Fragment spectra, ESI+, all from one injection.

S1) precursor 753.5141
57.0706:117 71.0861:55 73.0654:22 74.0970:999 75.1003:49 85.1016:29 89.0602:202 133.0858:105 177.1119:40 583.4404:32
Low-mass fragments fit 133.0858 C6H13O3+, 89.0602 C4H9O2+, 74.0970 C4H12N+, 71.0861 C5H11+. No formula scored well. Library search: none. RT = 551 s

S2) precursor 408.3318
57.0706:87[C4H9+] 71.0862:82[C5H11+] 73.0290:118[C3H5O2+] 74.0970:45 85.1017:38 89.0602:999 90.0634:50 107.0706:85[C4H11O3+] 133.0860:385 134.0894:30 151.0965:68[C6H15O4+] 177.1119:49 195.1227:416[C8H19O5+] 196.1261:40
Tentatively 2-[2-[2-(2-dodecoxyethoxy)ethoxy]ethoxy]ethyl formate, CCCCCCCCCCCCOCCOCCOCCOCCOC=O or a related isomer (C21H42O6, [M+NH4]+). Class: Carboxylic acids and derivatives. RT = 608 s.
Structure candidates for C21H42O6 [M+NH4]+, most likely first: 2-[2-[2-(2-dodecoxyethoxy)ethoxy]ethoxy]ethyl formate, CCCCCCCCCCCCOCCOCCOCCOCCOC=O 69% | not listed 31%

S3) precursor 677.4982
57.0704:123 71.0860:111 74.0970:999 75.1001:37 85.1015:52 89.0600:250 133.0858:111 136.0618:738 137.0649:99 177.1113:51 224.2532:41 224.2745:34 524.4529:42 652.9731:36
Low-mass fragments fit 136.0618 C5H6N5+, 133.0858 C6H13O3+, 89.0600 C4H9O2+, 85.1015 C6H13+, 74.0970 C4H12N+, 71.0860 C5H11+, 57.0704 C4H9+. No formula scored well. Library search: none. RT = 550 s

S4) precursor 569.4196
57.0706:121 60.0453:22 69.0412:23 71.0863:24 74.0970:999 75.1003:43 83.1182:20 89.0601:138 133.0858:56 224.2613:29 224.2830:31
Low-mass fragments fit 89.0601 C4H9O2+, 74.0970 C4H12N+. No formula scored well. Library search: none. RT = 555 s

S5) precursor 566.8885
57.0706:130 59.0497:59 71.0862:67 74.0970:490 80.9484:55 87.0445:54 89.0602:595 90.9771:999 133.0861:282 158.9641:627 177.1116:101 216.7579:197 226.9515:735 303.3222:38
Low-mass fragments fit 133.0861 C6H13O3+, 89.0602 C4H9O2+, 87.0445 C4H7O2+, 74.0970 C4H12N+, 71.0862 C5H11+, 59.0497 C3H7O+. No formula scored well. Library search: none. RT = 615 s

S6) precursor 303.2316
57.0704:215[C4H9+] 71.0132:140[C3H3O2+] 71.0860:153[C5H11+] 80.0500:999 85.1016:243[C6H13+] 90.9773:479 91.0546:171[C7H7+] 95.0859:206[C7H11+] 97.0652:157[C6H9O+] 107.0857:137[C8H11+] 121.1014:146[C9H13+] 133.1016:162[C10H13+] 217.8259:373 303.2315:316[precursor]
The ion is C20H31O2+. RT = 591 s

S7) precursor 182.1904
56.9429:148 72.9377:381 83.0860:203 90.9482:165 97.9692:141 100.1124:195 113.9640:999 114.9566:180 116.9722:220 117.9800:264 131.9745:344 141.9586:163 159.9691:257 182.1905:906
Ion C12H24N+, likely [M+H]+ of C12H23N; structure open. Much of the strong signal is not assigned to this ion. RT = 602 s

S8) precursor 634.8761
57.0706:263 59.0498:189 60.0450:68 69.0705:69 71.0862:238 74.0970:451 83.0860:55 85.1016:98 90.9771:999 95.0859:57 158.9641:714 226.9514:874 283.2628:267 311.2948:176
Reads as inorganic or metal-containing ion. This scan alone may not settle the call. RT = 615 s

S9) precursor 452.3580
57.0706:113[C4H9+] 69.0706:24 71.0861:86[C5H11+] 73.0290:93[C3H5O2+] 74.0971:99 85.1017:60[C6H13+] 89.0602:999[C4H9O2+] 90.0635:41 133.0860:461[C6H13O3+] 151.0963:39 177.1122:62[C8H17O4+] 195.1228:28 239.1488:172[C10H23O6+] 240.1533:28
Ion C23H50NO7+, likely [M+NH4]+ of C23H46O7; structure open. Class: Carboxylic acids and derivatives. RT = 606 s.
Structure candidates for C23H46O7 [M+NH4]+, most likely first: CCCCCCCCCCCCOCCOCCOCCOCCOCCOC=O (in silico) 9% | C=CCCCCCCCCCOCCOCCOCCOCCOCCOCCO 7% | not listed 84%

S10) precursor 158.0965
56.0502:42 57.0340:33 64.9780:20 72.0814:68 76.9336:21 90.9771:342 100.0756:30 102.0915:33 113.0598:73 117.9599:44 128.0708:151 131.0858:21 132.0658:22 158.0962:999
Low-mass fragments fit 131.0858 C10H11+. No formula scored well. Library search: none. RT = 599 s

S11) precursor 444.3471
57.0705:137[C4H9+] 73.0473:93 74.0970:999[C4H12N+] 91.0577:115 133.1014:245[C10H13+] 153.0903:62 167.0550:89 175.1481:71[C13H19+] 229.1213:55 241.1584:61[C17H21O+] 303.3409:89 329.2108:359 359.0269:65 371.2569:111
The ion is C28H46NO3+. This scan alone may not settle the call. RT = 586 s

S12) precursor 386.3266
55.0549:41[C4H7+] 57.0705:140[C4H9+] 64.9777:40 74.0970:999[C4H12N+] 82.0901:41 89.0599:68 112.9874:40 126.1142:36 223.0625:44 224.2636:67 225.0424:46 270.2797:47[C17H36NO+] 299.0631:65
Tentative composition C22H44NO4+. RT = 565 s

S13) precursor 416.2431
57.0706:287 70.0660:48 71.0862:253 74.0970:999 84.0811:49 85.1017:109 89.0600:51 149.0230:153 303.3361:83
Formula candidates: C24H34NO5+ (61% of fragment height). If C24H34NO5+: peaks explained: 149.0230 C8H5O3+, 85.1017 C6H13+, 84.0811 C5H10N+, 74.0970 C4H12N+, 71.0862 C5H11+, 70.0660 C4H8N+, 57.0706 C4H9+. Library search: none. RT = 557 s

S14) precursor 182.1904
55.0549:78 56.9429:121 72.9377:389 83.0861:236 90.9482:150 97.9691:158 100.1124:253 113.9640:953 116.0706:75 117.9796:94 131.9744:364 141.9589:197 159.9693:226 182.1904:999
Tentative composition C12H24N+. Much of the strong signal is not assigned to this ion. RT = 564 s

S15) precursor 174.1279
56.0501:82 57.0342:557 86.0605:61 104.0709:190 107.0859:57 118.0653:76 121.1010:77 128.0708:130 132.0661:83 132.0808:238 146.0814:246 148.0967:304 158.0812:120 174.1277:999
Tentative composition C12H16N+. Much of the strong signal is not assigned to this ion. RT = 557 s

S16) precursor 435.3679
57.0706:53[C4H9+] 71.0862:33 74.0970:303 87.0447:45[C4H7O2+] 89.0602:999 90.0635:42 133.0860:405 151.0966:28 177.1122:49 195.1229:31 239.1492:102[C10H23O6+]
Tentatively CCCCCCCCCCCCCCOCCOCCOCCOCCOCCO or a related isomer (C24H50O6, [M+H]+). Class: Organooxygen compounds. RT = 608 s.
Structure candidates for C24H50O6 [M+H]+, most likely first: CCCCCCCCCCCCCCOCCOCCOCCOCCOCCO 52% | CCCCCCCCCCCCC(C)OCCOCCOCCOCCOCCO (in silico) 3% | not listed 45%

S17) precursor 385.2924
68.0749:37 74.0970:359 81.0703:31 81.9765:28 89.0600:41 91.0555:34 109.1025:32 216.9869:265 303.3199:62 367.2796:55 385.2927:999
Low-mass fragments fit 89.0600 C4H9O2+, 81.0703 C6H9+, 74.0970 C4H12N+. No formula scored well. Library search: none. RT = 588 s

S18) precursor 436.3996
57.0674:22 57.0705:169[C4H9+] 71.0860:52[C5H11+] 74.0970:999 75.1002:25 87.0445:21 89.0601:194 90.9769:22 133.0858:84 223.1440:25 223.1646:24 239.1476:42
Tentative composition C24H54NO5+. Class: Organooxygen compounds. RT = 587 s

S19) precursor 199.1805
55.0550:144[C4H7+] 57.0704:49[C4H9+] 69.0705:999[C5H9+] 70.0736:46 71.0496:69[C4H7O+] 72.0448:75[C3H6NO+] 74.0970:701[C4H12N+] 83.0858:90[C6H11+] 100.0761:229[C5H10NO+ (loss of C6H13N)] 111.1171:440[C8H15+ (loss of C3H8N2O)] 112.1202:46 143.0851:39 157.1008:55 199.1805:169[precursor]
Ion C11H23N2O+, likely [M+H]+ of C11H22N2O; structure open. RT = 584 s.
Structure candidates for C11H22N2O [M+H]+, most likely first: 3-cyclohexyl-1,1-diethylurea, CCN(CC)C(=O)NC1CCCCC1 7% | 1-ethyl-3-[(2,2,3,3-tetramethylcyclopropyl)methyl]urea, CCNC(=O)NCC1C(C)(C)C1(C)C 4% | not listed 89%

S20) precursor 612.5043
57.0706:138[C4H9+] 71.0863:24 74.0970:999 75.1003:60 80.9484:31 87.0446:56[C4H7O2+] 89.0601:255 90.9770:36 103.0394:103[C4H7O3+] 133.0860:147 154.8717:21 216.9221:29 224.2720:22 612.5010:31[precursor]
Tentative composition C32H70NO9+. RT = 570 s

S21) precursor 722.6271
57.0706:163[C4H9+] 59.0498:59[C3H7O+] 71.0858:88[C5H11+] 74.0970:289[C4H12N+] 85.1017:59[C6H13+] 87.0445:67[C4H7O2+] 89.0604:369 102.0918:92[C5H12NO+] 105.0959:55 133.0863:171 218.0602:241 218.0859:79 526.8076:56 722.6266:999[precursor]
A weak lead: Cer 42:0;O5, C42H85NO6, [M+Na]+. Another ion of the same compound would help confirm this. RT = 557 s

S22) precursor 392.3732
57.0706:174[C4H9+] 61.8994:24 69.0705:21 71.0861:47[C5H11+] 74.0971:999 75.1004:37 89.0605:124 133.0857:40 169.8117:25 195.1218:24 217.1922:86 217.2203:94 259.0922:23 303.3376:50
Tentative composition C22H50NO4+. Class: Organooxygen compounds. RT = 588 s

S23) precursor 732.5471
57.0706:52[C4H9+] 71.0860:43[C5H11+] 73.0654:26 74.0969:57 85.1015:24 87.0443:100[C4H7O2+] 89.0602:999[C4H9O2+] 90.0632:47 133.0860:437[C6H13O3+] 134.0888:37 177.1120:88[C8H17O4+]
Tentatively CCCCCCCCCCCCOCCOCCOCCOCCOCCOCCOCCOCCOCCOCCOCCOCCO or a related isomer (C36H74O13, [M+NH4]+). Class: Organooxygen compounds. RT = 563 s.
Structure candidates for C36H74O13 [M+NH4]+, most likely first: CCCCCCCCCCCCOCCOCCOCCOCCOCCOCCOCCOCCOCCOCCOCCOCCO 52% | not listed 48%

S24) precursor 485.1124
53.9003:42 69.9627:38 73.0293:34[C3H5O2+] 74.0969:260[C4H12N+] 80.9483:81 89.0603:82 90.9771:103 101.8725:28 121.8362:37 485.1118:999[precursor]
Tentative composition C23H21F3N2NaO3S+. Another ion of the same compound would help confirm this. RT = 596 s

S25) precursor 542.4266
57.0705:310[C4H9+] 71.0861:275[C5H11+] 73.0653:74[C4H9O+] 74.0970:177 85.1016:250[C6H13+] 87.0441:72[C4H7O2+] 89.0601:999[C4H9O2+] 90.0633:43 97.1012:47[C7H13+] 99.1170:36 133.0859:365[C6H13O3+] 134.0886:34 177.1115:112 224.2709:44
Tentatively CCCCCCCCCCCOCCOCCOCCOCCOCCOCCOCCOCCO or a related isomer (C27H56O9, [M+NH4]+). Class: Organooxygen compounds. RT = 557 s.
Structure candidates for C27H56O9 [M+NH4]+, most likely first: CCCCCCCCCCCOCCOCCOCCOCCOCCOCCOCCOCCO 59% | not listed 41%

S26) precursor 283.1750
57.0705:60[C4H9+] 58.0657:28 69.0703:58[C5H9+] 71.0859:39 74.0969:41 80.9481:51 81.0702:59[C6H9+] 85.1013:30 87.0448:28 89.0602:999[C4H9O2+] 90.0632:55 95.0858:35 97.1011:29 133.0860:216[C6H13O3+]
Likely Hexaethylene glycol, OCCOCCOCCOCCOCCOCCO or a close isomer (C12H26O7, [M+H]+). Class: Organooxygen compounds. RT = 591 s.
Structure candidates for C12H26O7 [M+H]+, most likely first: Hexaethylene glycol, OCCOCCOCCOCCOCCOCCO 45% | not listed 55%

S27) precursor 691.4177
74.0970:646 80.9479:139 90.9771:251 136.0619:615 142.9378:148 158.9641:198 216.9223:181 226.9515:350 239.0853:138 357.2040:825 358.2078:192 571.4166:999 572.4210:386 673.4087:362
Tentative composition C40H60NaO8+. RT = 593 s

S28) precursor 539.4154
59.0493:52[C3H7O+] 64.9779:83 74.0970:555 84.0090:61 87.0443:169[C4H7O2+] 89.0601:999[C4H9O2+] 90.9765:67 133.0857:422[C6H13O3+] 224.2690:83
Tentatively Octaethylene glycol monododecyl ether, CCCCCCCCCCCCOCCOCCOCCOCCOCCOCCOCCOCCO or a related isomer (C28H58O9, [M+H]+). RT = 571 s.
Structure candidates for C28H58O9 [M+H]+, most likely first: Octaethylene glycol monododecyl ether, CCCCCCCCCCCCOCCOCCOCCOCCOCCOCCOCCOCCO 57% | not listed 43%

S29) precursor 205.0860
57.0706:441[C4H9+] 81.0703:43[C6H9+] 93.0700:29 95.0858:34 107.0856:33 113.9640:83 115.9641:35 116.0529:31 121.0285:59[C7H5O2+ (loss of C5H8O)] 121.1014:104[C9H13+ (loss of C3O3)] 131.9742:30 149.0234:999[C8H5O3+ (loss of C4H8)] 149.1325:43 150.0267:96
Tentatively Monobutyl phthalate, CCCCOC(=O)c1ccccc1C(=O)O (C12H14O4, [M+H-H2O]+). RT = 566 s.
Structure candidates for C12H14O4 [M+H-H2O]+, most likely first: Monobutyl phthalate, CCCCOC(=O)c1ccccc1C(=O)O 55% | not listed 45%

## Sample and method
Mass spectrometer: Q Exactive HF
Run type: blank
Dataset: Tuebingen Forest Soil Meta-Metabolome
